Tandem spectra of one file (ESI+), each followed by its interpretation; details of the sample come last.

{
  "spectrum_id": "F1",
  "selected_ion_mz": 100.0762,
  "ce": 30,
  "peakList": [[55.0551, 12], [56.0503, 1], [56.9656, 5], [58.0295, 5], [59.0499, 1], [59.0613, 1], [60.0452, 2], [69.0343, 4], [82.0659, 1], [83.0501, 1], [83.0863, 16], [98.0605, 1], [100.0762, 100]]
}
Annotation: Ion formula probably C5H10NO+. The spectrum may be mixed. Eluted at 494 s.
Assigned peaks: 55.0551: C4H7+ (CH3NO lost); 56.0503: C3H6N+ (C2H4O lost); 58.0295: C2H4NO+ (C3H6 lost); 59.0499: C3H7O+ (C2H3N lost); 60.0452: C2H6NO+ (C3H4 lost); 69.0343: C4H5O+ (CH5N lost); 82.0659: C5H8N+ (H2O lost); 83.0501: C5H7O+ (NH3 lost); 100.0762: C5H10NO+ precursor
Candidates for C5H9NO [M+H]+, with the chance of each: alpha-Valerolactam, CCCC1NC1=O: 0.10; none of these: 0.90

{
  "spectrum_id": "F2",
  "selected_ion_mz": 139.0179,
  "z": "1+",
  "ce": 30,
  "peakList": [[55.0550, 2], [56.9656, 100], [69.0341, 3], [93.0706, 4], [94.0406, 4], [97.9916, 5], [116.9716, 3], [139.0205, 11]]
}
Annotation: Likely calcium adduct ion: CaC4H7N2O+. A better scan would help confirm this. Eluted at 492 s.

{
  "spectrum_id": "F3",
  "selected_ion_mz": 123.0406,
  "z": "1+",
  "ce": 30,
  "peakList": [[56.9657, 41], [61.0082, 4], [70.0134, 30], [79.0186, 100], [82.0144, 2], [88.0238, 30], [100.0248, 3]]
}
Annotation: Likely magnesium adduct ion: MgC4H7N2O+. Eluted at 494 s.

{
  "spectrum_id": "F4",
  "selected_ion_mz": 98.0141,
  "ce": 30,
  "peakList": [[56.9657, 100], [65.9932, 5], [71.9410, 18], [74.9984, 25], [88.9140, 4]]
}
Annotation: Likely inorganic or metal-containing ion. The spectrum may be mixed. Eluted at 495 s.

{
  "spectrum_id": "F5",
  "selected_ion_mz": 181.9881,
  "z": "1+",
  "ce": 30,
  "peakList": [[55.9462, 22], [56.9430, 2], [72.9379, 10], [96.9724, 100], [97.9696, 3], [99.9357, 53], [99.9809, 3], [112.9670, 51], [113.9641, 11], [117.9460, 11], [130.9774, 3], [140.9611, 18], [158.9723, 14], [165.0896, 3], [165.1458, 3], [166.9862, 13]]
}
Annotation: Likely inorganic or metal-containing ion. Eluted at 491 s.

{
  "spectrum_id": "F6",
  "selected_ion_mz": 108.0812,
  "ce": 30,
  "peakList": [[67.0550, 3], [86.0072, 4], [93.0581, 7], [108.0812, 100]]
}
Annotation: Ion formula C7H10N+; adduct and structure open. A better scan would help confirm this. Eluted at 496 s.
Assigned peaks: 67.0550: C5H7+ (C2H3N lost); 93.0581: C6H7N+•; 108.0812: C7H10N+ precursor

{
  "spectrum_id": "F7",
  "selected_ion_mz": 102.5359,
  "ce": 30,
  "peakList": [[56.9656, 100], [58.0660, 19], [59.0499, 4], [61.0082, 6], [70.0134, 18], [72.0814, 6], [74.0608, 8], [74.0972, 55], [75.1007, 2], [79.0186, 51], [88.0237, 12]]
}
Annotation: No formula scored well. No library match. The spectrum may be mixed. Eluted at 492 s.

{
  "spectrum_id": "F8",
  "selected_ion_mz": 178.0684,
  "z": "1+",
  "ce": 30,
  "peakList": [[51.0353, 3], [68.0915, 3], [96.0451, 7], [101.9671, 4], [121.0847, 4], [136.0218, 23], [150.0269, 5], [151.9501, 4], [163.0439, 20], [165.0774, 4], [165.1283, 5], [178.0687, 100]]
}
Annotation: Ion formula C10H12NS+; adduct and structure open. A better scan would help confirm this. Eluted at 496 s.

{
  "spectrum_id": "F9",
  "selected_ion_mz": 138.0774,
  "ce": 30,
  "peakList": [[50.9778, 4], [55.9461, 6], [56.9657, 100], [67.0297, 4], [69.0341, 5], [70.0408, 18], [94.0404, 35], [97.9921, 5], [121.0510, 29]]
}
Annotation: Ion formula C5H8N5+; adduct and structure open. The spectrum may be mixed. Eluted at 493 s.

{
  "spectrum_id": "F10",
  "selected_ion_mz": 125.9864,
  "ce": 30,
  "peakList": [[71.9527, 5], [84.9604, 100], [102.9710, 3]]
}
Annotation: Likely inorganic or metal-containing ion. Eluted at 496 s.

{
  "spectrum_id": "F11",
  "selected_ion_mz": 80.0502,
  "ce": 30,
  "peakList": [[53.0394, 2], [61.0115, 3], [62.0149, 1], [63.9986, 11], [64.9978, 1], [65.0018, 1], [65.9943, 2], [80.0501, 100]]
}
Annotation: Losses from the precursor: HCN to 53.0394. By mass alone: 53.0394 C4H5+. No formula scored well. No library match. Eluted at 494 s.

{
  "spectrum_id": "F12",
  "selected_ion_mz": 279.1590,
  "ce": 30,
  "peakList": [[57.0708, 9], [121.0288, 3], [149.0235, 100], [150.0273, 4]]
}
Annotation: Tentatively Dibutyl phthalate, CCCCOC(=O)c1ccccc1C(=O)OCCCC or a related isomer (C16H22O4, [M+H]+). Eluted at 491 s.
Assigned peaks: 57.0708: C4H9+; 149.0235: C8H5O3+
Candidates for C16H22O4 [M+H]+, with the chance of each: Dibutyl phthalate, CCCCOC(=O)c1ccccc1C(=O)OCCCC: 0.68; Diisobutyl phthalate, CC(C)COC(=O)c1ccccc1C(=O)OCC(C)C: 0.09; none of these: 0.23

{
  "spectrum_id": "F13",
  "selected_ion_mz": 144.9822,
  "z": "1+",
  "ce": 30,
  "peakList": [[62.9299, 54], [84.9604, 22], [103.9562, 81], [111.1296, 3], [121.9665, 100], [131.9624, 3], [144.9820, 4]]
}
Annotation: Likely inorganic or metal-containing ion. Eluted at 490 s.

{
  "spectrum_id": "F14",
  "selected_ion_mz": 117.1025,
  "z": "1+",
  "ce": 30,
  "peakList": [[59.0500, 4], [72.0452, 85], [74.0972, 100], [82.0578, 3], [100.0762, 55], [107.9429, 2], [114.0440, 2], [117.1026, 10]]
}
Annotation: Likely 1,1-diethylurea, CCN(CC)C(N)=O (C5H12N2O, [M+H]+). Eluted at 491 s.
Assigned peaks: 59.0500: C3H7O+ (C2H6N2 lost); 72.0452: C3H6NO+ (C2H7N lost); 74.0972: C4H12N+ (HNCO lost); 100.0762: C5H10NO+ (NH3 lost); 117.1026: C5H13N2O+ precursor
Candidates for C5H12N2O [M+H]+, with the chance of each: 1,1-diethylurea, CCN(CC)C(N)=O: 0.75; none of these: 0.25

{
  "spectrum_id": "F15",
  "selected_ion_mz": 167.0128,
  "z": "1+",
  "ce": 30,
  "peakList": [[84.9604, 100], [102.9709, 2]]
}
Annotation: Likely inorganic or metal-containing ion. Eluted at 494 s.

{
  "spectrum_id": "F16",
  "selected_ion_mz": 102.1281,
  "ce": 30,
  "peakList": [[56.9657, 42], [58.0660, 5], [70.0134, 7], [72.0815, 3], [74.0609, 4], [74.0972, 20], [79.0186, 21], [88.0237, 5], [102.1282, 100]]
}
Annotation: Ion formula probably C6H16N+. This spectrum alone may not be enough to confirm it. The spectrum may be mixed. Eluted at 492 s.

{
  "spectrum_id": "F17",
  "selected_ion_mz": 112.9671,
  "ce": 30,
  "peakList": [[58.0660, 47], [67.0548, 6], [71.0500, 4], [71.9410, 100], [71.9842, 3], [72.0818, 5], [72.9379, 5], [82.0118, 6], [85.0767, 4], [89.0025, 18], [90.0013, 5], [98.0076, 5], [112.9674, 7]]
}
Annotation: No formula scored well. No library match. Eluted at 495 s.

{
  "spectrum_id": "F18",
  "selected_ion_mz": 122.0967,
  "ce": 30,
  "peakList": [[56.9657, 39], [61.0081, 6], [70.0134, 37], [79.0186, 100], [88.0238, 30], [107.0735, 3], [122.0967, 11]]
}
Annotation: Ion formula probably C8H12N+. This spectrum alone may not be enough to confirm it. Much of the strong signal is not assigned to this ion. Eluted at 494 s.

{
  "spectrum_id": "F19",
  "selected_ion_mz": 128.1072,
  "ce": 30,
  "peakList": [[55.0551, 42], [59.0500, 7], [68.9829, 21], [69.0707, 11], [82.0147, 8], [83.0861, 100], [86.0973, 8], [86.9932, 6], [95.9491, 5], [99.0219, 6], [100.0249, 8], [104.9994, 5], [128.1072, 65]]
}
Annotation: Ion formula probably C7H14NO+. Eluted at 493 s.
Assigned peaks: 55.0551: C4H7+ (C3H7NO lost); 59.0500: C3H7O+ (C4H7N lost); 69.0707: C5H9+ (C2H5NO lost); 83.0861: C6H11+ (CH3NO lost); 86.0973: C5H12N+ (C2H2O lost); 128.1072: C7H14NO+ precursor

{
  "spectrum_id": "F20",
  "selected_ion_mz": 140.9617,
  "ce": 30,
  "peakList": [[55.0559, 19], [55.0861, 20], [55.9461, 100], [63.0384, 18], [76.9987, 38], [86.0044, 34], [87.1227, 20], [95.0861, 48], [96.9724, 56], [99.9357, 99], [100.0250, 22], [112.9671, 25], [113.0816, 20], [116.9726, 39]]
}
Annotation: Likely inorganic or metal-containing ion. Eluted at 494 s.

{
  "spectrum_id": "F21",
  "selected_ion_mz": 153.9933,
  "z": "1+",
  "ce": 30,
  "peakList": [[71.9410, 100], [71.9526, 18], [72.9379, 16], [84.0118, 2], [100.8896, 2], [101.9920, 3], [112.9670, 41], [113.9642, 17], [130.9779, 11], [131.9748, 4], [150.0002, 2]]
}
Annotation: Likely inorganic or metal-containing ion. Eluted at 490 s.

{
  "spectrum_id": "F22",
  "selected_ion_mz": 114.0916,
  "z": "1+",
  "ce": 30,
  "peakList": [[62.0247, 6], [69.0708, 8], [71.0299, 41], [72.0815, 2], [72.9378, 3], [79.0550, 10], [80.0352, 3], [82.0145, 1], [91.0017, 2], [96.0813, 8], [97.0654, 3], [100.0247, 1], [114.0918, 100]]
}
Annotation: Ion formula C6H12NO+; adduct and structure open. Eluted at 492 s.

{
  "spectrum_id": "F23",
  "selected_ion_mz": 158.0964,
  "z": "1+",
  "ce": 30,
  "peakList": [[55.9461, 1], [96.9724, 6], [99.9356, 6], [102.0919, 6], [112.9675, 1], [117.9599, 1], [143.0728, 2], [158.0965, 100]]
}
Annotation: Ion formula probably C11H12N+. May be an in-source fragment. Eluted at 495 s.

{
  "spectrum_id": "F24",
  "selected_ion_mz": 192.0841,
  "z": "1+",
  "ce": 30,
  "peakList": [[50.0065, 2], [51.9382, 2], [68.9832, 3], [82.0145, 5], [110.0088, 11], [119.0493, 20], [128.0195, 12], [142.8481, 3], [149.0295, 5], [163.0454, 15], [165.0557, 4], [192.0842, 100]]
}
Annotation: Ion formula probably C11H14NS+. This spectrum alone may not be enough to confirm it. Eluted at 497 s.

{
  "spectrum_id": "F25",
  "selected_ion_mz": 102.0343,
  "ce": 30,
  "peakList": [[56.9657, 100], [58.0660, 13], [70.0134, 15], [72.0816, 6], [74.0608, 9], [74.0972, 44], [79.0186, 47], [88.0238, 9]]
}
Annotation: No formula scored well. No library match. Eluted at 495 s.

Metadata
Organism: Homo sapiens
Instrument: Thermo Q Exactive Orbitrap
Material: cultured cells
Treatment: normoxia (control)
Method: positive mode, reversed phase
Time: 24 h
Strain: T24 bladder cancer cell line
Sample metadata: sample source: T24 cells
Data set: Multilevel Plasticity and Altered Glycosylation Drive Aggressiveness in Hypoxic and Glucose-Deprived Bladder Cancer Cells
